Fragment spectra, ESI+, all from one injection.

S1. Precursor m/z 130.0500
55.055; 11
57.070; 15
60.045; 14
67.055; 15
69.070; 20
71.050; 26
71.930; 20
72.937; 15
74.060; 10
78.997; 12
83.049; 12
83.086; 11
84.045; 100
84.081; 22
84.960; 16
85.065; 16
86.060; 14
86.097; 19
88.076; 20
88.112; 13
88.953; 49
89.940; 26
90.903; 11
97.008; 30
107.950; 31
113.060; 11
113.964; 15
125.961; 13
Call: The ion is C5H8NO3+. Much of the strong signal is not assigned to this ion. Observed at 0.7 min.

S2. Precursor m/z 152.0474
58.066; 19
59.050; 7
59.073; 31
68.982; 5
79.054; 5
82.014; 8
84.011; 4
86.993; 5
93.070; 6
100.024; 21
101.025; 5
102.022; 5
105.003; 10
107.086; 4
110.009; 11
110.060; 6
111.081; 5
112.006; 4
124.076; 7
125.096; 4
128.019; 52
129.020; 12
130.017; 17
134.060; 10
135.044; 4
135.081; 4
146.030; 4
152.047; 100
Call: Tentative composition C6H11KNO+. Another ion of the same compound would help confirm this. Observed at 0.7 min.

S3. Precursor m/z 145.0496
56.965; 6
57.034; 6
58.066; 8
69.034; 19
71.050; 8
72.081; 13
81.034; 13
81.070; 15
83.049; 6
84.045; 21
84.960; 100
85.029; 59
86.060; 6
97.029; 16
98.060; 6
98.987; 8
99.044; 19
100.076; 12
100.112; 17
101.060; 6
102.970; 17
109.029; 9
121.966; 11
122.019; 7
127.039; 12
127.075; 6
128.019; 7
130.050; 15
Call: The ion is C6H9O4+. Much of the strong signal is not assigned to this ion. Observed at 0.7 min.

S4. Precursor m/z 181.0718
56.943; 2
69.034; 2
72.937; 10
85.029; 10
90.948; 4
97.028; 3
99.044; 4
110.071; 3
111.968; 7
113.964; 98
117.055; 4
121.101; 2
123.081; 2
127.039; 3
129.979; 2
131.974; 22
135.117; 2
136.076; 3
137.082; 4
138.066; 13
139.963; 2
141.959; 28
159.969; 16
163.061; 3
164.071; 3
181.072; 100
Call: The ion is C7H9N4O2+. Much of the strong signal is not assigned to this ion. Observed at 0.5 min.

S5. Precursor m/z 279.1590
57.034; 5 (C3H5O+)
57.070; 16 (C4H9+)
76.064; 3
76.931; 3
101.060; 4
104.107; 13
108.034; 3
111.947; 3
119.085; 5 (C9H11+)
133.101; 5 (C10H13+)
149.024; 100 (C8H5O3+)
150.027; 6
157.025; 4
171.117; 4
192.080; 4
221.019; 15
245.117; 4 (C15H17O3+)
262.288; 4
263.128; 6 (C15H19O4+)
263.166; 5
279.158; 5 (precursor)
Call: [M+H]+ of C16H22O4; a weak lead is Dibutyl phthalate, CCCCOC(=O)c1ccccc1C(=O)OCCCC or something close to it. Class: Benzene and substituted derivatives. Observed at 0.7 min.
Possible structures for C16H22O4 [M+H]+ (probability): Dibutyl phthalate, CCCCOC(=O)c1ccccc1C(=O)OCCCC 0.66; Diisobutyl phthalate, CC(C)COC(=O)c1ccccc1C(=O)OCC(C)C 0.09; none of these 0.25

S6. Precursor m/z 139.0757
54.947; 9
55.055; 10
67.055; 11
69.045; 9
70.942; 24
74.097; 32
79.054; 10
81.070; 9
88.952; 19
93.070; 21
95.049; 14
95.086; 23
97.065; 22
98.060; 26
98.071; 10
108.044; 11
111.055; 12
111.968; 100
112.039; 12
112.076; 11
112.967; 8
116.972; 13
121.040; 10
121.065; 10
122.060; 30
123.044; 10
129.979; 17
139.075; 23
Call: C8H11O2+; most likely C8H10O2 as [M+H]+. No structure assigned. Observed at 0.6 min.

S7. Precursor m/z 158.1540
57.070; 1 (C4H9+)
58.066; 23 (C3H8N+)
59.069; 1
70.065; 1 (C4H8N+)
81.070; 1
85.065; 2 (C5H9O+)
102.091; 4 (C5H12NO+)
113.071; 1
123.117; 5 (C9H15+)
140.144; 1
158.154; 100 (precursor)
Call: [M+H]+ of C9H19NO, probably 2,2,6,6-Tetramethyl-4-piperidinol, CC1(C)CC(O)CC(C)(C)N1. Observed at 0.3 min.
Possible structures for C9H19NO [M+H]+ (probability): 2,2,6,6-Tetramethyl-4-piperidinol, CC1(C)CC(O)CC(C)(C)N1 0.77; none of these 0.23

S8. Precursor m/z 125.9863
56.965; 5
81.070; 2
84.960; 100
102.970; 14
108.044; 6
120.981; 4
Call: Reads as calcium adduct ion (CaC3H4NO2+). Observed at 0.8 min.

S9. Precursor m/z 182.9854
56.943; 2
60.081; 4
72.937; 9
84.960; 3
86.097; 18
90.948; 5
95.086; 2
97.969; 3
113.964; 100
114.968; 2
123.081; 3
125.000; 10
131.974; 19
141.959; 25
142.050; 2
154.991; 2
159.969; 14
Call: Reads as inorganic or metal-containing ion. Observed at 0.7 min.

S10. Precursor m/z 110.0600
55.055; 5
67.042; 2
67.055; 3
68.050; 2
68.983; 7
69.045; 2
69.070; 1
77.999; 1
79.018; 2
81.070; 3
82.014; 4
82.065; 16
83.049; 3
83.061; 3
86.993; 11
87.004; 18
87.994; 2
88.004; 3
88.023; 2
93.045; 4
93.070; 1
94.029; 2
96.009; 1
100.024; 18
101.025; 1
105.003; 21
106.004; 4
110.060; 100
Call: The ion is C6H8NO+. This scan alone may not settle the call. Observed at 0.6 min.

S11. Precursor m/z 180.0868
61.029; 12 (C2H5O2+)
69.034; 28 (C4H5O+)
69.045; 12
73.029; 23 (C3H5O2+)
81.034; 15 (C5H5O+)
83.049; 12 (C5H7O+)
85.029; 86 (C4H5O2+)
93.070; 16
96.044; 18
97.028; 23 (C5H5O2+)
99.044; 36 (C5H7O2+)
107.086; 15
111.968; 100
117.055; 60 (C5H9O3+)
121.065; 13
121.101; 20
123.081; 15
127.039; 22 (C6H7O3+)
129.979; 21
135.080; 22
135.117; 16
138.066; 20
139.963; 16
145.050; 27 (C6H9O4+)
162.091; 14
163.060; 18 (C6H11O5+)
163.075; 12
164.071; 21
Call: C6H14NO5+; most likely C6H10O5 as [M+NH4]+. No structure assigned. Observed at 0.6 min.
Possible structures for C6H10O5 [M+NH4]+ (probability): 1,6-anhydro-b-glucose, OC1C2COC(O2)C(O)C1O 0.17; 3,4-dihydroxy-5-methyloxolane-2-carboxylic acid, CC1OC(C(=O)O)C(O)C1O 0.17; 1,5-Anhydro-fructose, O=C1COC(CO)C(O)C1O 0.10; 3,6-anhydro-galactose, OC1OC2COC(C1O)C2O 0.07; 3,4,5-trihydroxy-6-methyloxan-2-one, CC1OC(=O)C(O)C(O)C1O 0.04; none of these 0.45

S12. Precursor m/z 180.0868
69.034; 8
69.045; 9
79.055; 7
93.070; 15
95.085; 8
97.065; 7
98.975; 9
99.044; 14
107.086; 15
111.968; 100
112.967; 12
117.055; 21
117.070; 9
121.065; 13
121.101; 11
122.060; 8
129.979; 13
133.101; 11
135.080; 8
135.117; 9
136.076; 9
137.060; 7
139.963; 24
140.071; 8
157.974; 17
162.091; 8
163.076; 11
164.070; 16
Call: C6H14NO5+; most likely C6H10O5 as [M+NH4]+. No structure assigned. Much of the strong signal is not assigned to this ion. Observed at 0.1 min.

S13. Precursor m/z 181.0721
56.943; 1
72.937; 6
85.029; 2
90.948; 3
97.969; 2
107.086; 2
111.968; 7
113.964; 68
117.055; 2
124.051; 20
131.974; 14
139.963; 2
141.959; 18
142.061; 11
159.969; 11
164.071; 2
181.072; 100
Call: The ion is C7H9N4O2+. Observed at 0.8 min.

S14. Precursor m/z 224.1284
58.066; 7 (C3H8N+)
60.081; 5 (C3H10N+)
79.054; 11 (C6H7+)
81.070; 5 (C6H9+)
83.049; 6 (C5H7O+)
85.029; 7 (C4H5O2+)
91.054; 6 (C7H7+)
93.070; 31 (C7H9+)
95.049; 6 (C6H7O+)
107.086; 11 (C8H11+)
109.065; 9 (C7H9O+)
119.086; 8 (C9H11+)
121.065; 10 (C8H9O+)
133.101; 10 (C10H13+)
137.096; 6 (C9H13O+)
137.965; 9
147.117; 6 (C11H15+)
149.024; 13
155.975; 18
156.983; 6
161.096; 6 (C11H13O+)
165.055; 29 (C9H9O3+)
177.957; 7
179.107; 10 (C11H15O2+)
200.973; 16
207.102; 7 (C12H15O3+)
207.138; 5
224.128; 100 (precursor)
Call: Tentative composition C12H18NO3+. Observed at 0.8 min.

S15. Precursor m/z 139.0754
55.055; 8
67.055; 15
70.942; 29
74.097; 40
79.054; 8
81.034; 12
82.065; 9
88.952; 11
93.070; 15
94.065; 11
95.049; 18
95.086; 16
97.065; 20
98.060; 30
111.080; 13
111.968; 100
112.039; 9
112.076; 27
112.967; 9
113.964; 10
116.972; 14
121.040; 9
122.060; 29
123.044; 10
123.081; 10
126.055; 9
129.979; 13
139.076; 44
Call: C8H11O2+; most likely C8H10O2 as [M+H]+. No structure assigned. Observed at 0.8 min.

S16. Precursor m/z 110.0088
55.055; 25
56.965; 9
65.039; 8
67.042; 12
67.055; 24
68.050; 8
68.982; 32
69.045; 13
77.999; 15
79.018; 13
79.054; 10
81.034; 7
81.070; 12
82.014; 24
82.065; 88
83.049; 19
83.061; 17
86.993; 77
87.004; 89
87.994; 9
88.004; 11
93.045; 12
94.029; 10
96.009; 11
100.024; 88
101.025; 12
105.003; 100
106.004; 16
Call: Reads as magnesium adduct ion (MgC3H4NO2+). Observed at 0.7 min.

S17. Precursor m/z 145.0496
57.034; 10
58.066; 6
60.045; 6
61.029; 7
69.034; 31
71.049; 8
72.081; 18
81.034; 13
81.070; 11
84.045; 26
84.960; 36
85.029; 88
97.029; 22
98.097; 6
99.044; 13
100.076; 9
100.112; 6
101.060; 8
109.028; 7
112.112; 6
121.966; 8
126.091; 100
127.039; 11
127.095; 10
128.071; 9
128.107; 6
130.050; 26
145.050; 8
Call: The ion is C6H9O4+. Observed at 0.5 min.

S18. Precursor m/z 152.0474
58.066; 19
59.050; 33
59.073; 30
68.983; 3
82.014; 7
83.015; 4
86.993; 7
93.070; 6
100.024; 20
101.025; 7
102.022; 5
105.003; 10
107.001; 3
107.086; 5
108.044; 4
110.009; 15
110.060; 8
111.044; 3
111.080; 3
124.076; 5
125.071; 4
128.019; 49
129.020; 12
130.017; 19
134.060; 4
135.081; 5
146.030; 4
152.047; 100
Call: The ion is C6H11KNO+. Another ion of the same compound would help confirm this. Observed at 0.5 min.

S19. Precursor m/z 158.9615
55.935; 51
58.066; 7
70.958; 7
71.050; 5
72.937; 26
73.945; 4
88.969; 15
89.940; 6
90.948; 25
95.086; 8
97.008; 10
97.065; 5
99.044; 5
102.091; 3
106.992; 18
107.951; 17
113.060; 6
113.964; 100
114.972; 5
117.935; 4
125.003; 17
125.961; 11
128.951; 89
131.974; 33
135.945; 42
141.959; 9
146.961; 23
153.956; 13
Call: Reads as inorganic or metal-containing ion. Observed at 0.7 min.

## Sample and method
Source: Homo sapiens
MS platform: Q Exactive
Study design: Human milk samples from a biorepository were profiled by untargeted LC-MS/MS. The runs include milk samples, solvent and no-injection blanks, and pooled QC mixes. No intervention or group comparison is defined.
Material: human milk
Keywords: Human milk, Breastmilk
MassIVE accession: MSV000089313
